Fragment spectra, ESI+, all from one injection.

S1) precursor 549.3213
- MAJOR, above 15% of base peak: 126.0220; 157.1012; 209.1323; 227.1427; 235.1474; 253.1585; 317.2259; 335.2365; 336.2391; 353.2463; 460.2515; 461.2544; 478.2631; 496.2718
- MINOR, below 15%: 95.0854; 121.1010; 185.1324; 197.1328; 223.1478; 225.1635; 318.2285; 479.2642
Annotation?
Likely formula C26H45NO8S ([M+NH4]+, ion C26H49N2O8S+). This scan alone may not settle the call. Retention time: 3.0 min.
Fragment ions: 496.2718 C26H42NO6S+ loss of 2 H2O + NH3; 478.2631 C26H40NO5S+ loss of H9NO3; 460.2515 C26H38NO4S+ loss of H11NO4; 317.2259 C16H33N2O2S+; 227.1427 C16H19O+; 225.1635 C17H21+; 197.1328 C15H17+; 185.1324 C14H17+; 157.1012 C12H13+; 126.0220 C2H8NO3S+; 121.1010 C9H13+; 95.0854 C7H11+

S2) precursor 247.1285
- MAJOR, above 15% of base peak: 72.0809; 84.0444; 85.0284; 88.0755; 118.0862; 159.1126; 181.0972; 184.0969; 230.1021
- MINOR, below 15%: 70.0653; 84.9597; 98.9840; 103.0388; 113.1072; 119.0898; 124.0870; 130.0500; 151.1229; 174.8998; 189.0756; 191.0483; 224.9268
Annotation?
Likely formula C10H18N2O5 ([M+H]+, ion C10H19N2O5+). This scan alone may not settle the call. Retention time: 0.5 min.
Candidates for C10H18N2O5 [M+H]+, with the chance of each: gamma-glutamylvaline, CC(C)C(NC(=O)CCC(N)C(=O)O)C(=O)O 0.23; 2-amino-5-[[(1S)-1-carboxybutyl]amino]-5-oxopentanoic acid, CCCC(NC(=O)CCC(N)C(=O)O)C(=O)O 0.10; H-glu-val-oh, CC(C)C(NC(=O)C(N)CCC(=O)O)C(=O)O 0.03; other 0.64
Fragment ions: 230.1021 C10H16NO5+ loss of NH3; 189.0756 C8H13O5+ loss of C2H6N2; 184.0969 C9H14NO3+ loss of CH5NO2; 181.0972 C9H13N2O2+ loss of CH6O3; 159.1126 C7H15N2O2+ loss of C3H4O3; 151.1229 C9H15N2+ loss of CH4O5; 130.0500 C5H8NO3+; 118.0862 C5H12NO2+; 113.1072 C6H13N2+; 103.0388 C4H7O3+; 88.0755 C4H10NO+; 85.0284 C4H5O2+; 84.0444 C4H6NO+; 72.0809 C4H10N+; 70.0653 C4H8N+

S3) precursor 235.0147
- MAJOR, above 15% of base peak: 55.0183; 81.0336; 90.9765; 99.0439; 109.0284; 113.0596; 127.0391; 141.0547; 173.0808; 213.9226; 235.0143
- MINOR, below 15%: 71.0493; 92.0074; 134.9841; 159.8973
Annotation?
Likely formula C8H8N2O3S ([M+Na]+, ion C8H8N2NaO3S+). This ion alone may not settle the call. Retention time: 2.2 min.
Fragment ions: 235.0143 C8H8N2NaO3S+ precursor; 141.0547 C8H8NNa+•; 127.0391 C6H7O3+; 109.0284 C6H5O2+; 99.0439 C5H7O2+; 81.0336 C5H5O+; 71.0493 C4H7O+; 55.0183 C3H3O+

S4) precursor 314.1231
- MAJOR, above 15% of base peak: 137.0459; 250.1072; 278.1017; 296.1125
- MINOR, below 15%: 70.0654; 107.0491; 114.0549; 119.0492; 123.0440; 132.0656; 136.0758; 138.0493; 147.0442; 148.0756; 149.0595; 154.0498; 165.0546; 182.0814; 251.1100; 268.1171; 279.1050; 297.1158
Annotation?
Likely formula C14H19NO7 ([M+H]+, ion C14H20NO7+). Retention time: 0.4 min.

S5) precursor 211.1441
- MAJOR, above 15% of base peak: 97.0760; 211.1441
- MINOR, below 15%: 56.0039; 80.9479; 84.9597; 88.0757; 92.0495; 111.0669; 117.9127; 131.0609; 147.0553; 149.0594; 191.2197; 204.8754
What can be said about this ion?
Best ion formula, uncertain: C11H19N2O2+. Retention time: 2.2 min.
Fragment ions: 211.1441 C11H19N2O2+ precursor; 131.0609 C8H7N2+ loss of C3H12O2; 97.0760 C5H9N2+; 92.0495 C6H6N+; 88.0757 C4H10NO+

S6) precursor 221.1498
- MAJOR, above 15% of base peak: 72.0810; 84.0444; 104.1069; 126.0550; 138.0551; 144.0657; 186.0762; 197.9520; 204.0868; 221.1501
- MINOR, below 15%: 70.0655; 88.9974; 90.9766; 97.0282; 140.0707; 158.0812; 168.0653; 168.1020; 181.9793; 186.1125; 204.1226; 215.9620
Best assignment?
Best ion formula, uncertain: C9H21N2O4+. This ion alone may not settle the call. Retention time: 0.3 min.
Fragment ions: 221.1501 C9H21N2O4+ precursor; 204.1226 C9H18NO4+ loss of NH3; 186.1125 C9H16NO3+ loss of H2O + NH3; 168.1020 C9H14NO2+ loss of 2 H2O + NH3; 158.0812 C7H12NO3+ loss of C2H9NO; 144.0657 C6H10NO3+ loss of C3H11NO; 140.0707 C7H10NO2+ loss of C2H11NO2; 126.0550 C6H8NO2+ loss of C3H13NO2; 104.1069 C5H14NO+; 97.0282 C5H5O2+; 84.0444 C4H6NO+; 72.0810 C4H10N+; 70.0655 C4H8N+

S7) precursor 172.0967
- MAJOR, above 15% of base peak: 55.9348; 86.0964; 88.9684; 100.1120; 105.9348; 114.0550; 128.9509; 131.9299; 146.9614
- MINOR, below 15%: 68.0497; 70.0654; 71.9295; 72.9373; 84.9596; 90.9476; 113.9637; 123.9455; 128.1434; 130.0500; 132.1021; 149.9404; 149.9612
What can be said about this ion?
Likely formula C8H13NO3 ([M+H]+, ion C8H14NO3+). Much of the strong signal is not assigned to this ion. Retention time: 0.3 min.

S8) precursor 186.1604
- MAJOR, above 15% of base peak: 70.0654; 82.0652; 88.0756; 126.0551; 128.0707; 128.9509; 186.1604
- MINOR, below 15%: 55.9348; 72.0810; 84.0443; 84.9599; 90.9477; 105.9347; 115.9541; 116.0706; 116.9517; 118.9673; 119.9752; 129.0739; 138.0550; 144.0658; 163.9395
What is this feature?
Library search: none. Formula: undetermined. Low-mass fragments fit 88.0756 C4H10NO+, 84.0443 C4H6NO+, 82.0652 C5H8N+, 72.0810 C4H10N+, 70.0654 C4H8N+. Retention time: 0.3 min.

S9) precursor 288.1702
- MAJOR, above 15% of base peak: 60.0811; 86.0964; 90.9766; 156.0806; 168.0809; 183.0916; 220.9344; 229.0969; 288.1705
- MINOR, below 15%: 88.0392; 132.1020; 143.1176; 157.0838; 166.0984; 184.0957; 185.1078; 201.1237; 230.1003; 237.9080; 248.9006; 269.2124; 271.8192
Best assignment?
Best ion formula, uncertain: C16H22N3O2+. Retention time: 2.1 min.
Candidates for C16H22N3O2 [M]+, with the chance of each: C[N+](C)(C)CC1NC(C(=O)O)Cc2c1[nH]c1ccccc21 (in silico) 0.20; other 0.80
Fragment ions: 288.1705 C16H22N3O2+ precursor; 229.0969 C13H13N2O2+ loss of C3H9N; 185.1078 C12H13N2+; 183.0916 C12H11N2+; 168.0809 C12H10N+; 156.0806 C11H10N+; 132.1020 C6H14NO2+; 88.0392 C3H6NO2+; 86.0964 C5H12N+; 60.0811 C3H10N+

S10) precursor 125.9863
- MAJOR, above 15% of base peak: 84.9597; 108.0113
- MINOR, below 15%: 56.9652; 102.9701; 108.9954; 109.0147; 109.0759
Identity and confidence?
Reads as inorganic or metal-containing ion. This scan alone may not settle the call. Retention time: 0.2 min.

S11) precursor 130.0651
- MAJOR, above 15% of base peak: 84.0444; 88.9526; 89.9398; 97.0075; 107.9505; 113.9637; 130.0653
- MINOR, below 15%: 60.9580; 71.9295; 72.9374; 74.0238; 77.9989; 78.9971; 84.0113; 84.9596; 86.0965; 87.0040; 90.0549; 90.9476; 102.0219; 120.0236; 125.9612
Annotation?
Best ion formula, uncertain: C9H8N+. May be an in-source fragment. Much of the strong signal is not assigned to this ion. Retention time: 1.0 min.

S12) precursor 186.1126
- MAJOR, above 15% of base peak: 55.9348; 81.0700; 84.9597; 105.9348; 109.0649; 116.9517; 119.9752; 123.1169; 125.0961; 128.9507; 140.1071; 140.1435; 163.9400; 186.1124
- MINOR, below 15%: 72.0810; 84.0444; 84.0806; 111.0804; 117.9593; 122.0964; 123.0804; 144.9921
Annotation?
Best ion formula, uncertain: C9H16NO3+. Retention time: 2.6 min.

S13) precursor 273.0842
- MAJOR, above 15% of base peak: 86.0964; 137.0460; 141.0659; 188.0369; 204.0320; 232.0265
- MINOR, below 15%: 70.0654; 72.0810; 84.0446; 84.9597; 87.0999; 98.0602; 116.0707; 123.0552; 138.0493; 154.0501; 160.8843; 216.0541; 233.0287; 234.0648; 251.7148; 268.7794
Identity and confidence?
Best ion formula, uncertain: C10H9N8O2+. This ion alone may not settle the call. Much of the strong signal is not assigned to this ion. Retention time: 0.4 min.

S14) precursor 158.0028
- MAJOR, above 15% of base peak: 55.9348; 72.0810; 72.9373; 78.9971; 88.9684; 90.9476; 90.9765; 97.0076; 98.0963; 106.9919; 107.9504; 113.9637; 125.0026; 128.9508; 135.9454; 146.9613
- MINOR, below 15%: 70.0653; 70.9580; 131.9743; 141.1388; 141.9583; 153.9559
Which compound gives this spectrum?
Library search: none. Formula: undetermined. Retention time: 3.0 min.

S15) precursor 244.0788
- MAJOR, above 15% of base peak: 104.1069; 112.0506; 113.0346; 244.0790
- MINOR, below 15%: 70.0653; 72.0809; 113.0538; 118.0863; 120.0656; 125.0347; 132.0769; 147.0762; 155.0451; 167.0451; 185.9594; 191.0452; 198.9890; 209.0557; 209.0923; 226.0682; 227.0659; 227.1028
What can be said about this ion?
Best ion formula, uncertain: C8H15NNaO6+. This scan alone may not settle the call. Retention time: 0.3 min.

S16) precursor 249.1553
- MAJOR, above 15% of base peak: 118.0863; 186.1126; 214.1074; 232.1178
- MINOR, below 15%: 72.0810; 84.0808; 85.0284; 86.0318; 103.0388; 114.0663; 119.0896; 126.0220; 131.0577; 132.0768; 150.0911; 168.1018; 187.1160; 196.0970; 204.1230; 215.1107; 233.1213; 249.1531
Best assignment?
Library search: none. Formula: undetermined. Low-mass fragments fit 118.0863 C5H12NO2+, 72.0810 C4H10N+. Retention time: 0.3 min.

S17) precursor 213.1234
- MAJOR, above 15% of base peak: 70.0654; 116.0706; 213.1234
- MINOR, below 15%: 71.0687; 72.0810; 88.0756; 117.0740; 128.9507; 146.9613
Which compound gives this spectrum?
Tentatively Pro-Pro, O=C(O)C1CCCN1C(=O)C1CCCN1 or a related isomer (C10H16N2O3, [M+H]+). Likely class: Carboxylic acids and derivatives. Retention time: 0.3 min.
Candidates for C10H16N2O3 [M+H]+, with the chance of each: Pro-Pro, O=C(O)C1CCCN1C(=O)C1CCCN1 0.61; other 0.39
Fragment ions: 213.1234 C10H17N2O3+ precursor; 116.0706 C5H10NO2+ loss of C5H7NO; 70.0654 C4H8N+

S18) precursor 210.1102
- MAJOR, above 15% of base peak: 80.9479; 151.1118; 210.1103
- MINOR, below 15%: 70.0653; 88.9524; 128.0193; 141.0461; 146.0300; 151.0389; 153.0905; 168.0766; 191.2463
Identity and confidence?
Ion formula C9H17NNaO3+; adduct and structure open. This ion alone may not settle the call. Retention time: 2.5 min.

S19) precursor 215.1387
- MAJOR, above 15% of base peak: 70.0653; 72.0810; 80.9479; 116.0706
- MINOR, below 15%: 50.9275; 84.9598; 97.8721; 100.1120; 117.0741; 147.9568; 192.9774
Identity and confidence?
Likely Valylproline, CC(C)C(N)C(=O)N1CCCC1C(=O)O or a close isomer (C10H18N2O3, [M+H]+). Likely class: Carboxylic acids and derivatives. Retention time: 0.6 min.
Candidates for C10H18N2O3 [M+H]+, with the chance of each: Valylproline, CC(C)C(N)C(=O)N1CCCC1C(=O)O 0.74; other 0.26
Fragment ions: 116.0706 C5H10NO2+ loss of C5H9NO; 100.1120 C6H14N+; 72.0810 C4H10N+; 70.0653 C4H8N+

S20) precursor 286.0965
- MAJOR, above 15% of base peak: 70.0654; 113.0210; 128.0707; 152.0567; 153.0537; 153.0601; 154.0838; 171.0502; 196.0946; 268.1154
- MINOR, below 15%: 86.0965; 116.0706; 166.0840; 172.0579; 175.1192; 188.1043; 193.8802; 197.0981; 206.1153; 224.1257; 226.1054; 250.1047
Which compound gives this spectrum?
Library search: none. Formula: undetermined. Low-mass fragments fit 128.0707 C6H10NO2+, 116.0706 C5H10NO2+, 86.0965 C5H12N+, 70.0654 C4H8N+. Retention time: 0.4 min.

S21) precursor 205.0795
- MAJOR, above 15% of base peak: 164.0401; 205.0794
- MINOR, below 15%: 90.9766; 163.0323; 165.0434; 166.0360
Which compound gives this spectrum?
Likely formula C11H12N2S ([M+H]+, ion C11H13N2S+). Retention time: 2.8 min.
Candidates for C11H12N2S [M+H]+, with the chance of each: 1-methyl-2-prop-2-enylsulfanylbenzimidazole, C=CCSc1nc2ccccc2n1C 0.21; other 0.79
Fragment ions: 205.0794 C11H13N2S+ precursor; 164.0401 C8H8N2S+•; 163.0323 C8H7N2S+ loss of C3H6

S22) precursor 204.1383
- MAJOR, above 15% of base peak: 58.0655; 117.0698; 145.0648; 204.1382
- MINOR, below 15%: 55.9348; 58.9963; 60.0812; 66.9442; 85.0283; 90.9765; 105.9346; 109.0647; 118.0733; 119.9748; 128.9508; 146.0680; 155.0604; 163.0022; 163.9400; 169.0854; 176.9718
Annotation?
Best ion formula, uncertain: C13H18NO+. Retention time: 0.7 min.
Candidates for C13H18NO [M]+, with the chance of each: C[N+](C)(C)CC(=O)C=Cc1ccccc1 (in silico) 0.11; C[N+](C)(C)C1CCc2ccccc2C1=O (in silico) 0.05; other 0.84
Fragment ions: 204.1382 C13H18NO+ precursor; 145.0648 C10H9O+ loss of C3H9N; 117.0698 C9H9+ loss of C4H9NO; 109.0647 C7H9O+ loss of C6H9N; 60.0812 C3H10N+; 58.0655 C3H8N+

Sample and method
Organism: Mus sp.
Acquired on: Q Exactive
Material: small intestine lumen contents
Project: Mice GI lumen contents
MassIVE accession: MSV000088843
